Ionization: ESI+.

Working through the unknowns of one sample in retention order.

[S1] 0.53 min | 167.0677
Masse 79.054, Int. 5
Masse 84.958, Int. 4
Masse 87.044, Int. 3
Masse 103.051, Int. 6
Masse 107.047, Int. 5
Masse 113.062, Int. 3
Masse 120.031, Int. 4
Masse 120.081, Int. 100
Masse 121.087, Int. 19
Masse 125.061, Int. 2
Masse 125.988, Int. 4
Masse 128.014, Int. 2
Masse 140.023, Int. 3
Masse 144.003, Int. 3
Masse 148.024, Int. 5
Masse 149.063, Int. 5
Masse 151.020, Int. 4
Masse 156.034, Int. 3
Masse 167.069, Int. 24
Not annotated.

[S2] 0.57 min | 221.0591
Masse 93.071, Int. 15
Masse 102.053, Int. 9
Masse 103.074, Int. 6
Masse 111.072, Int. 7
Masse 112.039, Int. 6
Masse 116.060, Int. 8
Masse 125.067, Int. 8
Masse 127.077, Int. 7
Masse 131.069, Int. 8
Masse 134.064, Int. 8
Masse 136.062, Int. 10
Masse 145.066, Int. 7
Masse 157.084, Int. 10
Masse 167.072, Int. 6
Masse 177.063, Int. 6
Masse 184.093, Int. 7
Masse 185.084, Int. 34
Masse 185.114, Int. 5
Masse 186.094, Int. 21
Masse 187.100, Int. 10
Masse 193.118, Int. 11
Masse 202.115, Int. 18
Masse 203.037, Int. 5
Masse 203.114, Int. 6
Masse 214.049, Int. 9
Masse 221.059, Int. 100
Composition C10H10ClN4+; not identified further. This scan alone may not settle the call.

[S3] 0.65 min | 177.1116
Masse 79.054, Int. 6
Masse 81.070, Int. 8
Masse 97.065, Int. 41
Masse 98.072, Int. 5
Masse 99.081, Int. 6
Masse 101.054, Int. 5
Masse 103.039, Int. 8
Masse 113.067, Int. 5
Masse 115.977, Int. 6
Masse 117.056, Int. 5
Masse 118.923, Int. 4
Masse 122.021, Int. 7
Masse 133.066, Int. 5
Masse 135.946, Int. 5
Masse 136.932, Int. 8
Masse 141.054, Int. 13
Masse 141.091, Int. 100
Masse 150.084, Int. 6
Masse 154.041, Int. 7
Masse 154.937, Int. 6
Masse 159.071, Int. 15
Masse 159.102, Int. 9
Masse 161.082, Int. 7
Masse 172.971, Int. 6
Ion C8H17O4+, likely [M+H]+ of C8H16O4; structure open. Confidence 0.80.
Structure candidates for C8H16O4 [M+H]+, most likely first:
9% 5-hydroxy-4-(1-hydroxyethyl)hexanoic acid, CC(O)C(CCC(=O)O)C(C)O
6% 2-(hydroxymethyl)-2,4,5-trimethyloxolane-3,4-diol, CC1OC(C)(CO)C(O)C1(C)O
85% other
Peak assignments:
m/z 79.054 C6H7+ (loss of C2H10O4)
m/z 81.070 C6H9+ (loss of C2H8O4)
m/z 97.065 C6H9O+ (loss of C2H8O3)
m/z 99.081 C6H11O+ (loss of C2H6O3)
m/z 103.039 C4H7O3+ (loss of C4H10O)
m/z 141.091 C8H13O2+ (loss of 2 H2O)
m/z 159.102 C8H15O3+ (loss of H2O)

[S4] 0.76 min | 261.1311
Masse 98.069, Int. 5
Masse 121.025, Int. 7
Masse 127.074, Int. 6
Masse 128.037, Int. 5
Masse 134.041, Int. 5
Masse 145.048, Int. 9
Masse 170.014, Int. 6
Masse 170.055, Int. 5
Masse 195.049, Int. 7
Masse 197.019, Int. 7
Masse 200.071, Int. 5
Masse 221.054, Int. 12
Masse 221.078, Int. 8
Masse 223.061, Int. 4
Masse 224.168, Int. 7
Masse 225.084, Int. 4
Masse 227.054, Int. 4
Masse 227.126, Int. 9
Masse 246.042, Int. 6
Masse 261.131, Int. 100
Tentative composition C10H22NaO6+. This ion alone may not settle the call.

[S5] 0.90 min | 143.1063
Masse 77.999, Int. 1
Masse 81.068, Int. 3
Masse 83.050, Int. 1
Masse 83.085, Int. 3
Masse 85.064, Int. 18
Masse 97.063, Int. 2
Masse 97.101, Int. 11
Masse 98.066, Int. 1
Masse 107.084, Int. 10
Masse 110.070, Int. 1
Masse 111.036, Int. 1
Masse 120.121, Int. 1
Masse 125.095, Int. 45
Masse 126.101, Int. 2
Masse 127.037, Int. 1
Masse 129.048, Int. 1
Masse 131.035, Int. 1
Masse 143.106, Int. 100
Composition C8H15O2+; not identified further. This scan alone may not settle the call.

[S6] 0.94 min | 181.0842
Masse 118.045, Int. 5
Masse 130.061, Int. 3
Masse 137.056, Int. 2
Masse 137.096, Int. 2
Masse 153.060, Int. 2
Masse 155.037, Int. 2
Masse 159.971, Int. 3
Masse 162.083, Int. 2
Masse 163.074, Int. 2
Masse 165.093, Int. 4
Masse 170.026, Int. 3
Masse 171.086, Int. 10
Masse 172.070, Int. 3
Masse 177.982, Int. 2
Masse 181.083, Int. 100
Tentative composition C8H14NaO3+. This scan alone may not settle the call.

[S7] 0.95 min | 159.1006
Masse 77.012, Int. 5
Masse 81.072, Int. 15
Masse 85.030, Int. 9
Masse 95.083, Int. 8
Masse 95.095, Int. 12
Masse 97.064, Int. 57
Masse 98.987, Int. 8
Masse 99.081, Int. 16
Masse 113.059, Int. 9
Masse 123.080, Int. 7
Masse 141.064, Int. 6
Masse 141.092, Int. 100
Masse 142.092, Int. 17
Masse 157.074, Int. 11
Fragments with one fitting formula: 113.059 C6H9O2+, 99.081 C6H11O+, 97.064 C6H9O+.

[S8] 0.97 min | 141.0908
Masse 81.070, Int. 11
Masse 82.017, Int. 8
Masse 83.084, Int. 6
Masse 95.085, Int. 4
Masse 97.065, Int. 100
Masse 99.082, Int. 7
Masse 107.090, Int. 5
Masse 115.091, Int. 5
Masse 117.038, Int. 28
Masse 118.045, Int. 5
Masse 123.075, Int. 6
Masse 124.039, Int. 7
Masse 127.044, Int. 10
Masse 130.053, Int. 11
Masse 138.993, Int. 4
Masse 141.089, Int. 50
Composition C8H13O2+; not identified further. This scan alone may not settle the call. Confidence 0.91.
Peak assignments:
m/z 81.070 C6H9+ (loss of C2H4O2)
m/z 95.085 C7H11+ (loss of CH2O2)
m/z 97.065 C6H9O+ (loss of C2H4O)

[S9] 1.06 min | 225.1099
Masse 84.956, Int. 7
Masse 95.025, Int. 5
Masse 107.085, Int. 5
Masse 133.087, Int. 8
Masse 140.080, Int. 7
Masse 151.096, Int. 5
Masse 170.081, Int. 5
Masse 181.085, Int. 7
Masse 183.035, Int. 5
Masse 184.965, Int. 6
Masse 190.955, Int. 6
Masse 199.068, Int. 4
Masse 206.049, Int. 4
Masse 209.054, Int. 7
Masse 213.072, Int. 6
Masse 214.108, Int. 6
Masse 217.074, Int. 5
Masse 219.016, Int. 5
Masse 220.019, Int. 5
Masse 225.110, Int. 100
Tentative composition C10H18NaO4+. This scan alone may not settle the call.

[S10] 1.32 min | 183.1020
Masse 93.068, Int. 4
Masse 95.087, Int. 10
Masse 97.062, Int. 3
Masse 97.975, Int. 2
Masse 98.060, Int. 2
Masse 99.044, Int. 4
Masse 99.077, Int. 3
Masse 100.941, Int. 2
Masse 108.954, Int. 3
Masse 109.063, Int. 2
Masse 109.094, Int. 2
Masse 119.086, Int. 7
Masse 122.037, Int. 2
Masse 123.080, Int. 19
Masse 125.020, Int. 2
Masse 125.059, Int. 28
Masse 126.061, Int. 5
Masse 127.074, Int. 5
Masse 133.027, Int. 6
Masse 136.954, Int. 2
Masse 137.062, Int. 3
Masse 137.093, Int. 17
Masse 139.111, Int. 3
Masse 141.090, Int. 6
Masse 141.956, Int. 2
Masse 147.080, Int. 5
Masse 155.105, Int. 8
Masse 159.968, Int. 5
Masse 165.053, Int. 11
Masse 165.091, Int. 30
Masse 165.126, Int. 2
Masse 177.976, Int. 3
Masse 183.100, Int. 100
Composition C10H15O3+; not identified further. This scan alone may not settle the call. Confidence 0.98.
Peak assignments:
m/z 99.044 C5H7O2+ (loss of C5H8O)
m/z 119.086 C9H11+ (loss of CH2O2 + H2O)
m/z 123.080 C8H11O+ (loss of C2H4O2)
m/z 125.059 C7H9O2+ (loss of C3H6O)
m/z 139.111 C9H15O+ (loss of CO2)
m/z 141.090 C8H13O2+ (loss of C2H2O)
m/z 147.080 C10H11O+ (loss of 2 H2O)
m/z 165.091 C10H13O2+ (loss of H2O)
m/z 183.100 C10H15O3+ precursor

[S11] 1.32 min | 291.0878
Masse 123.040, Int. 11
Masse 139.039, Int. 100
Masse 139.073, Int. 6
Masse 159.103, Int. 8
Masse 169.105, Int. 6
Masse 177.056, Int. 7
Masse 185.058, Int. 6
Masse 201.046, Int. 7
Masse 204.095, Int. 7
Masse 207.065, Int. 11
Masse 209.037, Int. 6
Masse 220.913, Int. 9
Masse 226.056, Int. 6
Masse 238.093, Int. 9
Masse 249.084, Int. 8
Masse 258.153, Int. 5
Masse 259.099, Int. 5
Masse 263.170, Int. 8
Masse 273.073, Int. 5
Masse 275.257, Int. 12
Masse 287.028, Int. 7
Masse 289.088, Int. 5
Tentatively epicatechin, Oc1cc(O)c2c(c1)OC(c1ccc(O)c(O)c1)C(O)C2 (C15H14O6, [M+H]+). This scan alone may not settle the call. Confidence 0.51.
Structure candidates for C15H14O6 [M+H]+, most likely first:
51% epicatechin, Oc1cc(O)c2c(c1)OC(c1ccc(O)c(O)c1)C(O)C2
3% 3`,4,4`,5,7-Pentahydroxyflavan, Oc1cc(O)c2c(c1)OC(c1ccc(O)c(O)c1)CC2O
46% other
Peak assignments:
m/z 139.039 C7H7O3+ (loss of C8H8O3)
m/z 207.065 C11H11O4+ (loss of C4H4O2)

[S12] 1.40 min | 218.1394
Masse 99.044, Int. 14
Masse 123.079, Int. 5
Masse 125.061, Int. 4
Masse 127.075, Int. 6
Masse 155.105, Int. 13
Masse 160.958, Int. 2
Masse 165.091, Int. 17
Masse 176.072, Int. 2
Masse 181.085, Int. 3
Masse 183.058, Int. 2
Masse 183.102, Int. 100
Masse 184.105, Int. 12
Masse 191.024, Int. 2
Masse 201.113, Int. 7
Ion C10H20NO4+, likely [M+NH4]+ of C10H16O4; structure open. This scan alone may not settle the call. Confidence 0.92.
Structure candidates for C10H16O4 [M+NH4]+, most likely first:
16% 6,9-dioxo-decanoic acid, CC(=O)CCC(=O)CCCCC(=O)O
84% other
Peak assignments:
m/z 99.044 C5H7O2+ (loss of C5H13NO2)
m/z 127.075 C7H11O2+ (loss of C3H9NO2)
m/z 165.091 C10H13O2+ (loss of 2 H2O + NH3)
m/z 183.102 C10H15O3+ (loss of H2O + NH3)

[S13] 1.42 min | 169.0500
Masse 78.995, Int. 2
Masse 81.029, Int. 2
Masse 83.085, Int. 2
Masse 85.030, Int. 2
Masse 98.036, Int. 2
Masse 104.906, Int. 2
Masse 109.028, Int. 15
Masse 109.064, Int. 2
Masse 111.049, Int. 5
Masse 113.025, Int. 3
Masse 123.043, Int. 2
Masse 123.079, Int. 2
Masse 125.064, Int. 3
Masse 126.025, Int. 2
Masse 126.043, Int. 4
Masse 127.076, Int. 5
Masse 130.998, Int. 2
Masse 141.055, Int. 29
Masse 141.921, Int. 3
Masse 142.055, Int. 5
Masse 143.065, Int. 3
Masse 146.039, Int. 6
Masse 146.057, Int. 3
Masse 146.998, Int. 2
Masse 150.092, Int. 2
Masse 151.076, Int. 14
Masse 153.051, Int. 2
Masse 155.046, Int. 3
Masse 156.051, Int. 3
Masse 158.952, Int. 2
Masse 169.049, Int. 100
Ion C8H9O4+, likely [M+H]+ of C8H8O4; structure open.

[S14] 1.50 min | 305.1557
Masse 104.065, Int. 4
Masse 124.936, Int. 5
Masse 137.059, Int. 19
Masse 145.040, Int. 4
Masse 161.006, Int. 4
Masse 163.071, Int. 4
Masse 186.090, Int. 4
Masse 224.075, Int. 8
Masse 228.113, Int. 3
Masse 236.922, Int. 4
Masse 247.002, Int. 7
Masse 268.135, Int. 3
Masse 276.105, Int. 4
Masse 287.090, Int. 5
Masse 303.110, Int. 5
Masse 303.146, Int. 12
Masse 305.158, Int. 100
Tentative composition C12H26NaO7+. This ion alone may not settle the call.

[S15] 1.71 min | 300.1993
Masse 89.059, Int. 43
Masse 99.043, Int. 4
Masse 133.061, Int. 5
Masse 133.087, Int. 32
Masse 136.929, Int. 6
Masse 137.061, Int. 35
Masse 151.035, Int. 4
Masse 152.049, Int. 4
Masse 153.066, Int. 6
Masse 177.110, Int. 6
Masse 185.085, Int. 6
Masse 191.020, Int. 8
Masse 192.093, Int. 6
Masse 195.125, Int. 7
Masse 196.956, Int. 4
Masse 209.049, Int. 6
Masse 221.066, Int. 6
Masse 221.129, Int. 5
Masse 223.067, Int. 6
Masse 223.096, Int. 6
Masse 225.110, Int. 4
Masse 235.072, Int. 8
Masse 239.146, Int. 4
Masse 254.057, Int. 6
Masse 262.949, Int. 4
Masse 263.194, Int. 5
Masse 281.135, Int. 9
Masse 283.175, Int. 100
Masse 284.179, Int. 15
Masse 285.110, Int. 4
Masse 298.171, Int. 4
Tentative composition C16H30NO2S+. This scan alone may not settle the call.

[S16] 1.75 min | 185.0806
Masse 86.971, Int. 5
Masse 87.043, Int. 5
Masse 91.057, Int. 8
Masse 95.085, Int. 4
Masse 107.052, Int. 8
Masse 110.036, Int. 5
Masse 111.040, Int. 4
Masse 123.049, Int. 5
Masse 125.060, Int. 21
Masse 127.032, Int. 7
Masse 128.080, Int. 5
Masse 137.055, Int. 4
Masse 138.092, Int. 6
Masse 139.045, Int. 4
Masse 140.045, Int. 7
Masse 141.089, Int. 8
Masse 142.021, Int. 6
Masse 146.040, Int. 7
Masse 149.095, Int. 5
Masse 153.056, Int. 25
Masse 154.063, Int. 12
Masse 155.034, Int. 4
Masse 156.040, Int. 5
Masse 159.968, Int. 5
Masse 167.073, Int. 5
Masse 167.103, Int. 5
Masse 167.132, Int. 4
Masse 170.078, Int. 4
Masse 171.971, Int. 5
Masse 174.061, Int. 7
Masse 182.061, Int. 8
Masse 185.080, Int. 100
Composition C9H13O4+; not identified further.
